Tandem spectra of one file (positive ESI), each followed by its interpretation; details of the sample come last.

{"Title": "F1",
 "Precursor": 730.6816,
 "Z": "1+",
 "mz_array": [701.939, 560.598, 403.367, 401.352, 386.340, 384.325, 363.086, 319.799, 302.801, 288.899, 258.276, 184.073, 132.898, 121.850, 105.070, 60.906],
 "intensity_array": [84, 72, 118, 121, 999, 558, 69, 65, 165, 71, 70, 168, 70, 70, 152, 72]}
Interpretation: Candidate ion formulas, none certain: C44H93NO4P+ (score 0.14, explains 54%). Elutes at 860 s. Energy setting: 30.

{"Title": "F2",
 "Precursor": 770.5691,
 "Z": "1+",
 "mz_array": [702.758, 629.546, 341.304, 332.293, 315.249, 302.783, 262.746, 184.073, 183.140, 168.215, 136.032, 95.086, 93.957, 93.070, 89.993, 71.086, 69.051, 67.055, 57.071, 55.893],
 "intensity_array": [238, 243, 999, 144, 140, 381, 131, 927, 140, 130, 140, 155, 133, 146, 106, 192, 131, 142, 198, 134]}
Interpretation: Composition C43H81NO8P+; not identified further. Elutes at 862 s. Energy setting: 30.

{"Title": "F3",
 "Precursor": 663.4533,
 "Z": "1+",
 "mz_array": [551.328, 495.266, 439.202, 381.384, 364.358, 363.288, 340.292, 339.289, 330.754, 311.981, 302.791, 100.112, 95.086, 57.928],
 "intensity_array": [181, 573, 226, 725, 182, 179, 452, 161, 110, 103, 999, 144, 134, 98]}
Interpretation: Ion formula probably C42H64O4P+. The call may need more than this one scan. The spectrum may be mixed. Elutes at 863 s. Energy setting: 30.

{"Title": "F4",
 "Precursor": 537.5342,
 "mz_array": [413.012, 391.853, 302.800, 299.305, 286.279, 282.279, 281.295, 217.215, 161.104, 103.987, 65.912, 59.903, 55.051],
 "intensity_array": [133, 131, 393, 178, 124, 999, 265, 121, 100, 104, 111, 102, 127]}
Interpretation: C34H69N2O2+; most likely C34H68N2O2 as [M+H]+. No structure assigned. Elutes at 864 s. Energy setting: 30.

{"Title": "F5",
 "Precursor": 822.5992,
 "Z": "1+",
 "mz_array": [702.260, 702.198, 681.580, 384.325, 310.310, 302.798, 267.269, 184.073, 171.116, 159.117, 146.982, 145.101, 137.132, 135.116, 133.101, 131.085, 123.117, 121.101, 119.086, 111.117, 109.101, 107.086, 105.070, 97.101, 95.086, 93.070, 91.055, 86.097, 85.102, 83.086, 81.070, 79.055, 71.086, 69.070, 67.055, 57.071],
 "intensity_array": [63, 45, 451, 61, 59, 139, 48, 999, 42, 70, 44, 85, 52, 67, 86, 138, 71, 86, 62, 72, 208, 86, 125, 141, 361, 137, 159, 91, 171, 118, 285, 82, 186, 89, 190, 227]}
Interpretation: Ion formula probably C47H85NO8P+. Elutes at 865 s. Energy setting: 30.
Annotated peaks: m/z 57.071 C4H9+ | m/z 67.055 C5H7+ | m/z 69.070 C5H9+ | m/z 71.086 C5H11+ | m/z 79.055 C6H7+ | m/z 81.070 C6H9+ | m/z 83.086 C6H11+ | m/z 85.102 C6H13+ | m/z 86.097 C5H12N+ | m/z 91.055 C7H7+ | m/z 93.070 C7H9+ | m/z 95.086 C7H11+ | m/z 97.101 C7H13+ | m/z 105.070 C8H9+ | m/z 107.086 C8H11+ | m/z 109.101 C8H13+ | m/z 111.117 C8H15+ | m/z 119.086 C9H11+ | m/z 121.101 C9H13+ | m/z 123.117 C9H15+ | m/z 131.085 C10H11+ | m/z 133.101 C10H13+ | m/z 135.116 C10H15+ | m/z 137.132 C10H17+ | m/z 145.101 C11H13+ | m/z 159.117 C12H15+ | m/z 171.116 C13H15+ | m/z 184.073 C5H15NO4P+ | m/z 267.269 C18H35O+

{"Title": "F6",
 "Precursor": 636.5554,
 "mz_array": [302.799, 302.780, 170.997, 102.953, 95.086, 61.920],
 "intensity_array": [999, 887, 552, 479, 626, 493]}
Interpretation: Ion formula probably C39H74NO5+. Much of the strong signal is not assigned to this ion. Elutes at 865 s. Energy setting: 30.

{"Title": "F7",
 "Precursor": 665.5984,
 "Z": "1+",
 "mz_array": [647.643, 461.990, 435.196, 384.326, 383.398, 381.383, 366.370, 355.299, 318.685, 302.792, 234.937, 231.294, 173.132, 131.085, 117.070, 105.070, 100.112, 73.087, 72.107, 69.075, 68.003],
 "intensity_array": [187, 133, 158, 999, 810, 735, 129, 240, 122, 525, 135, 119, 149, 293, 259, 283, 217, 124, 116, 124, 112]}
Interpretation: Not annotated. Elutes at 866 s. Energy setting: 30.

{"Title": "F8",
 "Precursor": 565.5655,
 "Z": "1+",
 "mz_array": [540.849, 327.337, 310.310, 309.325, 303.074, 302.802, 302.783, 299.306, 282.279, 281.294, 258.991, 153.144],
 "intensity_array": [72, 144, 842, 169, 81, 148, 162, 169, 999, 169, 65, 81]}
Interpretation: Composition C36H73N2O2+; not identified further. Elutes at 867 s. Energy setting: 30.

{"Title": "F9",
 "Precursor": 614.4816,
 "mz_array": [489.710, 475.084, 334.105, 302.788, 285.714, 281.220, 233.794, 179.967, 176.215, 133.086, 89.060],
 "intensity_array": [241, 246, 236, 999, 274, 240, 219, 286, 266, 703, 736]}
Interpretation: Unassigned. Elutes at 867 s. Energy setting: 30.

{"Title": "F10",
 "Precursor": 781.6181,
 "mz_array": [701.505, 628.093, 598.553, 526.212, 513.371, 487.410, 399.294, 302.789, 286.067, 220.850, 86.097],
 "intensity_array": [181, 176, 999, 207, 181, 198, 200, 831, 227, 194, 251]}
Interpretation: Composition C43H87N2NaO6P+; not identified further. Another ion of the same compound would help confirm this. Elutes at 868 s. Energy setting: 30.

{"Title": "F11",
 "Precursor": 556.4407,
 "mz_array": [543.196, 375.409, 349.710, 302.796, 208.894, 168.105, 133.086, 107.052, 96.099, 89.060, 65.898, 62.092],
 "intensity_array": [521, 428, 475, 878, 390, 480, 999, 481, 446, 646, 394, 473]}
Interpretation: Tentatively Octaethylene glycol monododecyl ether, CCCCCCCCCCCCOCCOCCOCCOCCOCCOCCOCCOCCO or a related isomer (C28H58O9, [M+NH4]+). Much of the strong signal is not assigned to this ion. Elutes at 868 s. Energy setting: 30.

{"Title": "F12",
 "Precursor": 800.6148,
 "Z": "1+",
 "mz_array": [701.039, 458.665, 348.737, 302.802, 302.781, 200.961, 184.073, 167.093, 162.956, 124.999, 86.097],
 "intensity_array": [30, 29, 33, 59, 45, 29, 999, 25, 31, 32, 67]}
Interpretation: Composition C45H87NO8P+; not identified further. Class: Glycerophospholipids. A better scan would help confirm this. Elutes at 869 s. Energy setting: 30.
Annotated peaks: m/z 86.097 C5H12N+ | m/z 184.073 C5H15NO4P+

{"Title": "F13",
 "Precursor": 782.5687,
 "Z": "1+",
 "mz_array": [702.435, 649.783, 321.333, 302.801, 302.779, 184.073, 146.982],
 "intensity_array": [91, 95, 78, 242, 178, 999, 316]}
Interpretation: C44H81NO8P+; most likely C44H80NO8P as [M+H]+. No structure assigned. Class: Glycerophospholipids. The spectrum may be mixed. Elutes at 869 s. Energy setting: 30.
Annotated peaks: m/z 184.073 C5H15NO4P+

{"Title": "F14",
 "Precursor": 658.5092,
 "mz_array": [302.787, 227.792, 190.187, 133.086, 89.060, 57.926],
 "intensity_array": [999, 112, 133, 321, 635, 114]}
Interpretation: Ion formula probably C33H72NO11+. Much of the strong signal is not assigned to this ion. Elutes at 869 s. Energy setting: 30.

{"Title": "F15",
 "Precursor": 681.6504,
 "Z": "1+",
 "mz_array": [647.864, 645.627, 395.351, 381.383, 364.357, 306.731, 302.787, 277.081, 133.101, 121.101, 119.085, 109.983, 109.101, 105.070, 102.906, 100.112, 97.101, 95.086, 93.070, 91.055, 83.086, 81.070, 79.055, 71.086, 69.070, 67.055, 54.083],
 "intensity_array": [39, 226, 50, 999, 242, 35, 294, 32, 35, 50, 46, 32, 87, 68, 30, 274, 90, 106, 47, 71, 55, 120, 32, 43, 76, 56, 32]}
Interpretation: Composition C42H85N2O4+; not identified further. Elutes at 870 s. Energy setting: 30.

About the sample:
Acquired on: Thermo Q Exactive HF-X Orbitrap
Run type: pooled QC
Method: data-dependent MS2, positive mode
Sample: material: Hep3B Cells; chromatography: Reversed phase; Thermo Accucore C30 (150 x 2.1mm,2.6um)
Data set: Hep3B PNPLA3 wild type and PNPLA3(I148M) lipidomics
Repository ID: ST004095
